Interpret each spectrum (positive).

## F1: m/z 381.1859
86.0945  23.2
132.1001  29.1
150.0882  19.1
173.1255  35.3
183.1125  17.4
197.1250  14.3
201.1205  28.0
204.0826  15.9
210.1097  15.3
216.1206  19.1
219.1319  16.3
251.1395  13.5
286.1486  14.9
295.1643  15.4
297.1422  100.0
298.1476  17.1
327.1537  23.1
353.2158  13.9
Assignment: Peaks explained: 327.1537 C15H23N2O6+, 297.1422 C14H21N2O5+, 201.1205 C9H17N2O3+, 173.1255 C8H17N2O2+, 132.1001 C6H14NO2+, 86.0945 C5H12N+. C15H29N2O9+; most likely C15H28N2O9 as [M+H]+. No structure assigned. Retention 0.6 min.

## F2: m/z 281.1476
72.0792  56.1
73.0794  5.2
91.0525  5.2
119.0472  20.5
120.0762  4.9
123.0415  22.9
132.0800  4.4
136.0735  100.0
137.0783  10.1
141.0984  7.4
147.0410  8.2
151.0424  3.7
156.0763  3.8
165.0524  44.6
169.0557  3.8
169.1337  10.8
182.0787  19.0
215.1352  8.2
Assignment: Fragment formulas: 136.0735 C8H10NO+, 72.0792 C4H10N+. Likely Val-Tyr, CC(C)C(N)C(=O)NC(Cc1ccc(O)cc1)C(=O)O or a close isomer (C14H20N2O4, [M+H]+). Class: Carboxylic acids and derivatives. Retention 0.6 min.
Possible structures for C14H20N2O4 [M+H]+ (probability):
- Val-Tyr, CC(C)C(N)C(=O)NC(Cc1ccc(O)cc1)C(=O)O (0.73)
- 2-(5-aminopentanoylamino)-3-(4-hydroxyphenyl)propanoic acid, NCCCCC(=O)NC(Cc1ccc(O)cc1)C(=O)O (0.04)
- none of these (0.23)

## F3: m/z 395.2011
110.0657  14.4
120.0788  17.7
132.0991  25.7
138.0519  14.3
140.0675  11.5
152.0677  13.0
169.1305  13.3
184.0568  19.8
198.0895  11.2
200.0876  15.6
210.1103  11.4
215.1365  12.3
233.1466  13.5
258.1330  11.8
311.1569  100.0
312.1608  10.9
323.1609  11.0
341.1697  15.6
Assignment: Assigned ions: 341.1697 C16H25N2O6+, 311.1569 C15H23N2O5+, 200.0876 C9H14NO4+, 184.0568 C8H10NO4+, 132.0991 C6H14NO2+, 120.0788 C8H10N+. C16H31N2O9+; most likely C16H30N2O9 as [M+H]+. No structure assigned. Class: Carboxylic acids and derivatives. Retention 0.8 min.

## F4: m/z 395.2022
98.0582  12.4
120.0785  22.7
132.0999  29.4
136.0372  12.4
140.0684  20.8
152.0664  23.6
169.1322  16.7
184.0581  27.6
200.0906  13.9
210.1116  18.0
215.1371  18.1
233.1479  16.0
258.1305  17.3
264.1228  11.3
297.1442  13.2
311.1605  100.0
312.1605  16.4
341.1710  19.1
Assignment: C16H31N2O9+; most likely C16H30N2O9 as [M+H]+. No structure assigned. Class: Carboxylic acids and derivatives. Retention 0.8 min.

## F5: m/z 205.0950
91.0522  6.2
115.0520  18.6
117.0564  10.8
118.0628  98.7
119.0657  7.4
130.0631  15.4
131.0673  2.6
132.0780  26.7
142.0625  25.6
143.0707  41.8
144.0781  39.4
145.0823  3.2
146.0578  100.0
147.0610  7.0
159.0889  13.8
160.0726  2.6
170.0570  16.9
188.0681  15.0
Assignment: Main product ions: 146.0578 C9H8NO+, 144.0781 C10H10N+, 132.0780 C9H10N+, 118.0628 C8H8N+. [M+H]+ of C11H12N2O2, probably Tryptophan, NC(Cc1c[nH]c2ccccc12)C(=O)O. Retention 0.9 min.
Possible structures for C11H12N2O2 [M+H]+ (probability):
- Tryptophan, NC(Cc1c[nH]c2ccccc12)C(=O)O (0.72)
- none of these (0.28)

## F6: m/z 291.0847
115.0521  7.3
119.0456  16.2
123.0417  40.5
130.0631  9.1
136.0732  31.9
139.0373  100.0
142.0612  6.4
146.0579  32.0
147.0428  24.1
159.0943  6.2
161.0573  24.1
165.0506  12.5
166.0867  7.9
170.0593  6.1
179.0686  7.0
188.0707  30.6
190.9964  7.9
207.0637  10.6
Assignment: Fragments: 207.0637 C11H11O4+, 161.0573 C10H9O2+, 147.0428 C9H7O2+, 139.0373 C7H7O3+, 123.0417 C7H7O2+, 115.0521 C9H7+. Tentatively epicatechin, Oc1cc(O)c2c(c1)OC(c1ccc(O)c(O)c1)C(O)C2 or a related isomer (C15H14O6, [M+H]+). Class: Flavonoids. Retention 1.6 min.
Possible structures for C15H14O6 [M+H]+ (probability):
- epicatechin, Oc1cc(O)c2c(c1)OC(c1ccc(O)c(O)c1)C(O)C2 (0.33)
- 3`,4,4`,5,7-Pentahydroxyflavan, Oc1cc(O)c2c(c1)OC(c1ccc(O)c(O)c1)CC2O (0.16)
- none of these (0.51)

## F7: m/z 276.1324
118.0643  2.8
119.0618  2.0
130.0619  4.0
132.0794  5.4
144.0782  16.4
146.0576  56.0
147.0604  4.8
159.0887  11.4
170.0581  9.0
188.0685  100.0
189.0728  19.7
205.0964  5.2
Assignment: Likely Alanyl-tryptophan, CC(N)C(=O)NC(Cc1c[nH]c2ccccc12)C(=O)O or a close isomer (C14H17N3O3, [M+H]+). Class: Carboxylic acids and derivatives. Retention 1.8 min.
Possible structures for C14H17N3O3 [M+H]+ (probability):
- Alanyl-tryptophan, CC(N)C(=O)NC(Cc1c[nH]c2ccccc12)C(=O)O (0.71)
- none of these (0.29)

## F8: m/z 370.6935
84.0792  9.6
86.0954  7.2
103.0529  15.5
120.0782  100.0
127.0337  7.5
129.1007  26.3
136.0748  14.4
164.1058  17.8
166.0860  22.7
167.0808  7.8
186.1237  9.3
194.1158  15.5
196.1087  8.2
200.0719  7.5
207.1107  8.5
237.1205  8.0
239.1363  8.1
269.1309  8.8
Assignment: By mass alone: 86.0954 C5H12N+, 84.0792 C5H10N+. Retention 2.2 min.

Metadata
Organism: Homo sapiens
Acquired on: maXis
Preparation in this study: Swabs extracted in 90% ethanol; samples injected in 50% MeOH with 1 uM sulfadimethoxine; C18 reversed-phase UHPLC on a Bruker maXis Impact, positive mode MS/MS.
Sample metadata: method: C18 RP-UHPLC, positive, Bruker maXis Impact; material: vaginal swab; clinical group: pregnant; treatment: before probiotic supplement
Dataset: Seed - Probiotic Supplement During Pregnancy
